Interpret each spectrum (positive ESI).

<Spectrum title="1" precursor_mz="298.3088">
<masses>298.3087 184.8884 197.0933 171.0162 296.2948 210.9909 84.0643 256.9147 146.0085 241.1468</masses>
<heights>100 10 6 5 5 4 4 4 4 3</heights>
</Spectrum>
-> Best ion formula, uncertain: C19H40NO+. A better scan would help confirm this. RT 11.8 min.

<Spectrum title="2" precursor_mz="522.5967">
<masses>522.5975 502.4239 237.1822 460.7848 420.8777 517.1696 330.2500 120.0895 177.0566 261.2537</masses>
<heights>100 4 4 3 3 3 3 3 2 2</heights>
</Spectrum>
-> Best ion formula, uncertain: C36H76N+. A better scan would help confirm this. RT 12.1 min.

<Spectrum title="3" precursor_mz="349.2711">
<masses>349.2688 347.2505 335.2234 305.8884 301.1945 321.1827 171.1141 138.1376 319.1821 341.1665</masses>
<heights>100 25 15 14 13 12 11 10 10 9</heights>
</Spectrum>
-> Composition C20H38NaO3+; not identified further. Another ion of the same compound would help confirm this. RT 9.9 min.

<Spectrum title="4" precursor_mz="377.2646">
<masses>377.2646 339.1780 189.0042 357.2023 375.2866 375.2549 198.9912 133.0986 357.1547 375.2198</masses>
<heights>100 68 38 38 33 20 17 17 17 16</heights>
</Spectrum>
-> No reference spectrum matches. No formula scored well. RT 10.5 min.

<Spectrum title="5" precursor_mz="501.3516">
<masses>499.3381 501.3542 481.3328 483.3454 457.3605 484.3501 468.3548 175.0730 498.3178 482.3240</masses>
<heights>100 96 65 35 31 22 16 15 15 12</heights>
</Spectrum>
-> Best ion formula, uncertain: C31H49O5+. A better scan would help confirm this. RT 10.4 min.

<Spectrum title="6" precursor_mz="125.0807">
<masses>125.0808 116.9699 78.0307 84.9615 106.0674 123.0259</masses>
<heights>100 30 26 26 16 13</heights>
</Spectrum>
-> Best ion formula, uncertain: C5H9N4+. A better scan would help confirm this. RT 10.2 min.

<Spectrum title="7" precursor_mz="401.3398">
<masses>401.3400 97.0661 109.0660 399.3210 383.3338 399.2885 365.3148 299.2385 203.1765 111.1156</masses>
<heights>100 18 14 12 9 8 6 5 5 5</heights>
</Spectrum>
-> Best ion formula, uncertain: C27H45O2+. RT 9.7 min.

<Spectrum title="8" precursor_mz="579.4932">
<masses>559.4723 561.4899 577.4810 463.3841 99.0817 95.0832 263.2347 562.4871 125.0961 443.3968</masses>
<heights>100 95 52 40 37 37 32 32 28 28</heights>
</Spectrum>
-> Best ion formula, uncertain: C36H67O5+. A better scan would help confirm this. RT 11.8 min.

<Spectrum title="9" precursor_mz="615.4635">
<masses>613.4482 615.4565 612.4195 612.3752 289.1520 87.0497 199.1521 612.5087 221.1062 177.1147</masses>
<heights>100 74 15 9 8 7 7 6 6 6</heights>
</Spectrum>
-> Best ion formula, uncertain: C36H64NaO6+. A better scan would help confirm this. RT 10.7 min.

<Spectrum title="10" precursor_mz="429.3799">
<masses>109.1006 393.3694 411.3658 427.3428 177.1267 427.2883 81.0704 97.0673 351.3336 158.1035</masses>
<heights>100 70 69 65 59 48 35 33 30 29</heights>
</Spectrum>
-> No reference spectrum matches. No formula scored well. Mass differences fit H2O to 411.3658, C6H6 to 351.3336. Low-mass fragments fit 81.0704 C6H9+. RT 11.6 min.

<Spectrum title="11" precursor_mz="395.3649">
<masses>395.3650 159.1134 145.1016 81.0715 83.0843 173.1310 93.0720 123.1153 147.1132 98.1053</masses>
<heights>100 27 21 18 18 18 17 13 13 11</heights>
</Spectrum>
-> Best ion formula, uncertain: C29H47+. A better scan would help confirm this. RT 11.5 min.

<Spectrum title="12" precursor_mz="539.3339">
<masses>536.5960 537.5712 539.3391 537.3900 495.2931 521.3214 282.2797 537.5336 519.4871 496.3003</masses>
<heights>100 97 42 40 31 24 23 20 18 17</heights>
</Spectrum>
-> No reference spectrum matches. No formula scored well. Mass differences fit H2O to 521.3214. RT 11.8 min.

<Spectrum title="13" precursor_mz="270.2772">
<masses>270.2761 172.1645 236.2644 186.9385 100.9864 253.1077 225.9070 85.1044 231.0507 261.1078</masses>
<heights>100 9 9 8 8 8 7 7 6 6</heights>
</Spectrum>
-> Best ion formula, uncertain: C17H36NO+. A better scan would help confirm this. RT 10.3 min.

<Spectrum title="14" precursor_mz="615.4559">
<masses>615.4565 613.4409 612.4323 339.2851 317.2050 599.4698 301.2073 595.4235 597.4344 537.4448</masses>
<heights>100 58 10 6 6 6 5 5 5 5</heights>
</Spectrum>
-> Best ion formula, uncertain: C36H64NaO6+. A better scan would help confirm this. RT 10.3 min.

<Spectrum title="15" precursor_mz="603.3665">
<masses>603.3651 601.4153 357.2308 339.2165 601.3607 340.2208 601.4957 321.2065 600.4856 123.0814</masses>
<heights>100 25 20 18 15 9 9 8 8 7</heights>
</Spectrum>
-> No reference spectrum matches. No formula scored well. Low-mass fragments fit 123.0814 C8H11O+. RT 10.4 min.

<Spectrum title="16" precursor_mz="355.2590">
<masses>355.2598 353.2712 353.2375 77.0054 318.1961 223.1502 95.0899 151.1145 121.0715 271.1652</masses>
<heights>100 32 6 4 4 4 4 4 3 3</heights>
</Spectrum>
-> Composition C22H36NaO2+; not identified further. Another ion of the same compound would help confirm this. RT 10.4 min.

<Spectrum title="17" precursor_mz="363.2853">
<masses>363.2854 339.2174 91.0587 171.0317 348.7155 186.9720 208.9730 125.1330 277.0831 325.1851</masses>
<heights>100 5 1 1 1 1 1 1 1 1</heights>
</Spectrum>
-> Best ion formula, uncertain: C21H40NaO3+. Another ion of the same compound would help confirm this. RT 10.4 min.

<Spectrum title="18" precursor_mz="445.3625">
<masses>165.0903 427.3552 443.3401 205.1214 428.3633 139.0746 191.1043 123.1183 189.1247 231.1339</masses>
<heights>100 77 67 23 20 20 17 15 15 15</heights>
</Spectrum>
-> Best ion formula, uncertain: C29H49O3+. A better scan would help confirm this. Confidence 0.87. RT 10.5 min.
Peak formulas, by exact mass: 139.0746: C8H11O2+; 165.0903: C10H13O2+; 189.1247: C13H17O+; 191.1043: C12H15O2+; 205.1214: C13H17O2+; 427.3552: C29H47O2+

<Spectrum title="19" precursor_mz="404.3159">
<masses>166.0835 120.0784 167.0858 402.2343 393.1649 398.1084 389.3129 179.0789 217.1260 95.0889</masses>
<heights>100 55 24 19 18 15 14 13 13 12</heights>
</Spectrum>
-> Composition C25H42NO3+; not identified further. Much of the strong signal is not assigned to this ion. RT 10.2 min.

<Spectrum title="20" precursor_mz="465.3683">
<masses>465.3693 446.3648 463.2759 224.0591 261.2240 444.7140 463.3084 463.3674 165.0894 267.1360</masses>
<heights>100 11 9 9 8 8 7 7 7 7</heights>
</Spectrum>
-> Best ion formula, uncertain: C30H50NaO2+. Another ion of the same compound would help confirm this. RT 10.9 min.

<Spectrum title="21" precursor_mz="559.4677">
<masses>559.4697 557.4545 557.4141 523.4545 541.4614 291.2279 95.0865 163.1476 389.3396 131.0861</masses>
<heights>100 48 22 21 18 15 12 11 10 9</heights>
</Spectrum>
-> Best ion formula, uncertain: C36H63O4+. A better scan would help confirm this. RT 11.1 min.

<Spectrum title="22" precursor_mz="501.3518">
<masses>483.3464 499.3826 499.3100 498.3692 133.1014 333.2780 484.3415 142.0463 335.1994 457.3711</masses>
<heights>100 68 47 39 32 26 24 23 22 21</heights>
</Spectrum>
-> Best ion formula, uncertain: C31H49O5+. A better scan would help confirm this. RT 10.9 min.

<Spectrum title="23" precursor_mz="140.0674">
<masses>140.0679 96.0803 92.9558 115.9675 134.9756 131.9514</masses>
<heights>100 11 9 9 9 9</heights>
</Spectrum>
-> Composition C5H11NNaO2+; not identified further. Another ion of the same compound would help confirm this. RT 10.3 min.

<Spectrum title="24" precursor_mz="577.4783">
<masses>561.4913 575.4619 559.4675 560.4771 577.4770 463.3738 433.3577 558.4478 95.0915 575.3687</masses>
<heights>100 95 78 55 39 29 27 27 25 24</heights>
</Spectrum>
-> Best ion formula, uncertain: C36H65O5+. A better scan would help confirm this. RT 11.8 min.

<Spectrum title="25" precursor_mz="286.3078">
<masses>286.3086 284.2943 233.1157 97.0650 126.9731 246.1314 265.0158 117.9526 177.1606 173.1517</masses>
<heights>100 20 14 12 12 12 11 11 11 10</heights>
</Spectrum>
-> Best ion formula, uncertain: C18H40NO+. A better scan would help confirm this. RT 11.3 min.

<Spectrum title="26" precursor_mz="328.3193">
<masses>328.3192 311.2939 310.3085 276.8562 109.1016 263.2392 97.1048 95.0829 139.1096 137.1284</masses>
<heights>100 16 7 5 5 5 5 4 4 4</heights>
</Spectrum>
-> [M+H]+ of C20H41NO2; a weak lead is NAE 18:0, CCCCCCCCCCCCCCCCCC(=O)NCCO or something close to it. RT 9.9 min.

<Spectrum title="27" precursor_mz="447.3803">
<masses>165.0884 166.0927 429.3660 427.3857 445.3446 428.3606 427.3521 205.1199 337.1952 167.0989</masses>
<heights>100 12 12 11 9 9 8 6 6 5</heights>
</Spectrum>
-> [M+H]+ of C29H50O3; a weak lead is Cc1c(C)c2c(c(C)c1O)CCC(C)(CCCC(C)CC(O)CC(C)CCCC(C)C)O2 or something close to it. Likely class: Prenol lipids. Confidence 0.52. RT 11.2 min.
Candidates for C29H50O3 [M+H]+, with the chance of each: 13-hydroxy-alpha-tocopherol, Cc1c(C)c2c(c(C)c1O)CCC(C)(CCCC(C)CCCC(C)CCCC(C)CO)O2: 0.30; Cc1c(C)c2c(c(C)c1O)CCC(C)(CCCC(C)CC(O)CC(C)CCCC(C)C)O2: 0.11; Cc1c(C)c2c(c(C)c1O)CCC(C)(CCCC(C)CCCC(C)CCCC(C)(C)O)O2: 0.06; Tocopherylquinone, CC1=C(C)C(=O)C(CCC(C)(O)CCCC(C)CCCC(C)CCCC(C)C)=C(C)C1=O: 0.03; not listed: 0.50
Peak formulas, by exact mass: 165.0884: C10H13O2+; 205.1199: C13H17O2+; 429.3660: C29H49O2+

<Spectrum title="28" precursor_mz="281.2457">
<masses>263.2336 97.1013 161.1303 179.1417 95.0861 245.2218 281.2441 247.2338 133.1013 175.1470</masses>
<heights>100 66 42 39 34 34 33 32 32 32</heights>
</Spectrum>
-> Best ion formula, uncertain: C18H33O2+. Likely class: Fatty Acyls. Confidence 0.86. RT 9.8 min.
Peak formulas, by exact mass: 95.0861: C7H11+; 97.1013: C7H13+; 133.1013: C10H13+; 179.1417: C12H19O+; 263.2336: C18H31O+; 281.2441: C18H33O2+ (precursor)

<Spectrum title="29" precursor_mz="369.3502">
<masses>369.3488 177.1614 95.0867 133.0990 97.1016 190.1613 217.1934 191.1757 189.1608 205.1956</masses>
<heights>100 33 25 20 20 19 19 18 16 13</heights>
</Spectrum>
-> Best ion formula, uncertain: C27H45+. A better scan would help confirm this. Confidence 0.83. RT 10.1 min.
Peak formulas, by exact mass: 95.0867: C7H11+; 97.1016: C7H13+; 133.0990: C10H13+; 177.1614: C13H21+; 189.1608: C14H21+; 205.1956: C15H25+; 217.1934: C16H25+; 369.3488: C27H45+ (precursor)

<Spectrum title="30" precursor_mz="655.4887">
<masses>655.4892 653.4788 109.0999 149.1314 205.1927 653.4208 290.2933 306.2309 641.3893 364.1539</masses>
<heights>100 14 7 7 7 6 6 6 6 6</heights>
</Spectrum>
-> Best ion formula, uncertain: C39H68NaO6+. Another ion of the same compound would help confirm this. RT 12.1 min.

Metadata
Organism: Mus musculus
Instrument: maXis
Time: 5 months
Treatment: high-fat diet
Genotype: Iga knockout
Health: FVB, NASH driven HCC, no IgA
Strain: FVB
Antibiotics: none
Material: feces
Method: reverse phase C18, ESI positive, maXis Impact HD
Extract: ethanol-water (9:1)
Title: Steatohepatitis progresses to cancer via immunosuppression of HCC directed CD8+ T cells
